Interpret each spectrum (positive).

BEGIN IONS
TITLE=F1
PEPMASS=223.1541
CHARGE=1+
117.091 100 C6H13O2+
223.152 88 C10H23O5+ (precursor)
89.059 82 C4H9O2+
73.064 52 C4H9O+
133.086 45 C6H13O3+
103.075 26 C5H11O2+
117.054 18 C5H9O3+
59.049 14 C3H7O+
147.101 8 C7H15O3+
179.116 8
163.076 7
177.090 7
149.096 6
205.099 6
END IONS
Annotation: Tentatively 3,6,9,12-Tetraoxatetradecan-1-ol, CCOCCOCCOCCOCCO or a related isomer (C10H22O5, [M+H]+). Class: Organooxygen compounds. RT = 3.2 min.
Structure candidates for C10H22O5 [M+H]+, most likely first: 3,6,9,12-Tetraoxatetradecan-1-ol, CCOCCOCCOCCOCCO, p=41% | none of these, p=59%

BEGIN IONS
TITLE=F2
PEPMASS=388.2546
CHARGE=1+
133.085 100 C6H13O3+
89.059 91 C4H9O2+
177.112 30 C8H17O4+
371.226 11 C16H35O9+
107.069 6 C4H11O3+
283.173 4
151.095 4
87.044 3
239.147 2
328.658 2
221.137 2
222.066 2
357.419 2
64.066 2
END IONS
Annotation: [M+NH4]+ of C16H34O9, probably Octaethylene glycol, OCCOCCOCCOCCOCCOCCOCCOCCO. Class: Organooxygen compounds. RT = 3.2 min.
Structure candidates for C16H34O9 [M+NH4]+, most likely first: Octaethylene glycol, OCCOCCOCCOCCOCCOCCOCCOCCO, p=90% | none of these, p=10%

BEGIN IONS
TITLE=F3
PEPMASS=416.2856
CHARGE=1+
133.085 100 C6H13O3+
89.059 88 C4H9O2+
134.089 51
372.230 26
178.115 25
90.063 24
177.111 23 C8H17O4+
107.070 13 C4H11O3+
222.136 12
399.157 11
87.043 8 C4H7O2+
328.206 6
112.917 4
309.878 4
END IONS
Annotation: Ion C18H42NO9+, likely [M+NH4]+ of C18H38O9; structure open. Class: Organooxygen compounds. RT = 3.2 min.
Structure candidates for C18H38O9 [M+NH4]+, most likely first: 3,6,9,12,15,18,21,24-octaoxahexacosan-1-ol, CCOCCOCCOCCOCCOCCOCCOCCOCCO, p=48% | OCCOCCOCCOCCCCOCCOCCOCCOCCO, p=6% | none of these, p=46%

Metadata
Source given for the study: environmental samples
Mass spectrometer: LTQ Orbitrap Elite
Preparation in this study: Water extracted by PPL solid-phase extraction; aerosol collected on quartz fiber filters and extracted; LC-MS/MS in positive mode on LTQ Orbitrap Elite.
Sample: setting: river water (Tijuana River); site: Tijuana River; material: seawater or river water; extract: PPL solid-phase extraction; latitude and longitude as deposited: 32.55 N, 117.08 W; method: LC-MS/MS positive mode, LTQ Orbitrap Elite
Data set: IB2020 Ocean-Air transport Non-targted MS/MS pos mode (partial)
